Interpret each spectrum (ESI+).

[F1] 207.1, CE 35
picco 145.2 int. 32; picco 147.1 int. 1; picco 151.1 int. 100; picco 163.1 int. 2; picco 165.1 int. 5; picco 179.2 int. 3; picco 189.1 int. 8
Best ion formula, uncertain: C11H15N2O2+. This ion alone may not settle the call. RT = 852 s

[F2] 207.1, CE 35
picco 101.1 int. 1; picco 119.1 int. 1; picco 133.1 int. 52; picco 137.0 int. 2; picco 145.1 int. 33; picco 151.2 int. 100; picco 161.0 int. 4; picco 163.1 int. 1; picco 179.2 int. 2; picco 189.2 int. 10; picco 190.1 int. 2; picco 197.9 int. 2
Best ion formula, uncertain: C11H15N2O2+. This ion alone may not settle the call. RT = 854 s

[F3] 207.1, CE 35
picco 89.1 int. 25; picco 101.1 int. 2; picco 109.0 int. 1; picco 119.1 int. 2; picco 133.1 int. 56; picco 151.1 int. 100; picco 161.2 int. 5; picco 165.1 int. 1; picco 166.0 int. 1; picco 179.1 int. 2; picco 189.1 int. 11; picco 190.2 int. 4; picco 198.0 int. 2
Best ion formula, uncertain: C11H15N2O2+. This ion alone may not settle the call. RT = 855 s

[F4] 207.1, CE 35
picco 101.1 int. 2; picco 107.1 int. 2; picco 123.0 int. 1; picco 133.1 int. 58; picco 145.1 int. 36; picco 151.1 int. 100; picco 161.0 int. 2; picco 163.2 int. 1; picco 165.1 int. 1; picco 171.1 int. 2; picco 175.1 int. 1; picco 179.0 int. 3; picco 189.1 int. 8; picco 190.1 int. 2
Ion formula C11H15N2O2+; adduct and structure open. This ion alone may not settle the call. RT = 857 s

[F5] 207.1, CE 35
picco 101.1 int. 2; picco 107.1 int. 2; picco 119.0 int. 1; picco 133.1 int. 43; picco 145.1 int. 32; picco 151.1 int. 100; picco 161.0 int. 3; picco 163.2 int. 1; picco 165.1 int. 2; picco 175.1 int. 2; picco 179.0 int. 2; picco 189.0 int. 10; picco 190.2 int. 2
Ion formula C11H15N2O2+; adduct and structure open. This ion alone may not settle the call. RT = 859 s

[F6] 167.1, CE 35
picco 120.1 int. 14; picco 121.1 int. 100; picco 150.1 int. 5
Best ion formula, uncertain: C9H12NO2+. The selected precursor is its M+1 isotope peak. RT = 860 s

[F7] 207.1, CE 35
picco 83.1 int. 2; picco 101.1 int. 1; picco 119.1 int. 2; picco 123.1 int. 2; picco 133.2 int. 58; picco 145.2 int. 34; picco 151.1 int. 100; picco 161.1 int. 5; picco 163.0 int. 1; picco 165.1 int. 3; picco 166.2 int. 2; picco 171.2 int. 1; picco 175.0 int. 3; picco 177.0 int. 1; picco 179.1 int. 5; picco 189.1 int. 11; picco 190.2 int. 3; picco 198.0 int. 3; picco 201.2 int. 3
Best ion formula, uncertain: C11H15N2O2+. This ion alone may not settle the call. RT = 860 s

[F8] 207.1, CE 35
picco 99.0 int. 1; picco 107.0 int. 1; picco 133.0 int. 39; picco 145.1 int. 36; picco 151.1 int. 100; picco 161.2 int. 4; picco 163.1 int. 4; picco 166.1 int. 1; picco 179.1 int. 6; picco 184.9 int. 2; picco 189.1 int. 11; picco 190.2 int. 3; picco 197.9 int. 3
Ion formula C11H15N2O2+; adduct and structure open. This ion alone may not settle the call. RT = 862 s

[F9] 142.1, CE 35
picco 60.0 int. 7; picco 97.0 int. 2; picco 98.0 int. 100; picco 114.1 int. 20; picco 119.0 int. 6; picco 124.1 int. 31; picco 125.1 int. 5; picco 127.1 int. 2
Best ion formula, uncertain: C6H12N3O+. A better scan would help confirm this. RT = 863 s

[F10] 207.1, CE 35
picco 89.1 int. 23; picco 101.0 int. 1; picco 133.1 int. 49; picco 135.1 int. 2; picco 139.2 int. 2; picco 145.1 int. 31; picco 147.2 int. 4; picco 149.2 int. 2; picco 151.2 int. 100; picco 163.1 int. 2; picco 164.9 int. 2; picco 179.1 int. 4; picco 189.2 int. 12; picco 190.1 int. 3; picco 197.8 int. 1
Best ion formula, uncertain: C11H15N2O2+. This ion alone may not settle the call. RT = 864 s

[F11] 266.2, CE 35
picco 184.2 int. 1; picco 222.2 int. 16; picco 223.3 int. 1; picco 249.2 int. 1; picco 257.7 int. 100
Likely multiply charged ion. This ion alone may not settle the call. RT = 866 s

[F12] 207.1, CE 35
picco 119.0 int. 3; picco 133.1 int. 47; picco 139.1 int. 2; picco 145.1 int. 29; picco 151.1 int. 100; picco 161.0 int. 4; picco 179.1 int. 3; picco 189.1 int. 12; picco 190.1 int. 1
Best ion formula, uncertain: C11H15N2O2+. This ion alone may not settle the call. RT = 866 s

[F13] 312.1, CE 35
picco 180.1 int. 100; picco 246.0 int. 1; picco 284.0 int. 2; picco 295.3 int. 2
Best ion formula, uncertain: C12H18N5O5+. A better scan would help confirm this. RT = 868 s

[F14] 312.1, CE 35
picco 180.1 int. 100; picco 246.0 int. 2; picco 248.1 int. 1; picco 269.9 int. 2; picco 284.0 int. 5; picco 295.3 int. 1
Best ion formula, uncertain: C12H18N5O5+. A better scan would help confirm this. RT = 869 s

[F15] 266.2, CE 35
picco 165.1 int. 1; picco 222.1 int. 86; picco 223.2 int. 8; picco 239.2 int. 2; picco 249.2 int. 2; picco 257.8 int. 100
Likely multiply charged ion. This ion alone may not settle the call. RT = 872 s

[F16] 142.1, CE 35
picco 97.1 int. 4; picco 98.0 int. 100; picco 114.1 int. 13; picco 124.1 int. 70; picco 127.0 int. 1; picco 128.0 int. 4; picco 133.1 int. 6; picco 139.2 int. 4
Best ion formula, uncertain: C6H12N3O+. A better scan would help confirm this. RT = 873 s

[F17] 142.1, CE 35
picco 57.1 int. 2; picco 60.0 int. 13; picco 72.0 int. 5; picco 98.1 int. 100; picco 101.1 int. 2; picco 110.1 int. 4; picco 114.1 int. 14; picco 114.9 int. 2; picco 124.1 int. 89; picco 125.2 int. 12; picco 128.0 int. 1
Best ion formula, uncertain: C6H12N3O+. A better scan would help confirm this. RT = 874 s

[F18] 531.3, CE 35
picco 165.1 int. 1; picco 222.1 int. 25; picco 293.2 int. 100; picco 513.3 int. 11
Best ion formula, uncertain: C28H43N4O6+. A better scan would help confirm this. RT = 875 s

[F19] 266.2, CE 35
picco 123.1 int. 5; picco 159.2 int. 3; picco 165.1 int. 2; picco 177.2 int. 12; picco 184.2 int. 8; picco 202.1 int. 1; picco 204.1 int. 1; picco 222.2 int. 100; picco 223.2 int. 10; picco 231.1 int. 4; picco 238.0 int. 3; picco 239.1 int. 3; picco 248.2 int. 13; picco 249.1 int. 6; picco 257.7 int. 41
Likely multiply charged ion. This ion alone may not settle the call. RT = 879 s

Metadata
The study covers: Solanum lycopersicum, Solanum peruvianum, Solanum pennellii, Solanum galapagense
Acquired on: LTQ-FT (Thermo Fisher Scientific)
Run details: tissue: fruit; cultivar: LA3858; organism: Solanum peruvianum
Study: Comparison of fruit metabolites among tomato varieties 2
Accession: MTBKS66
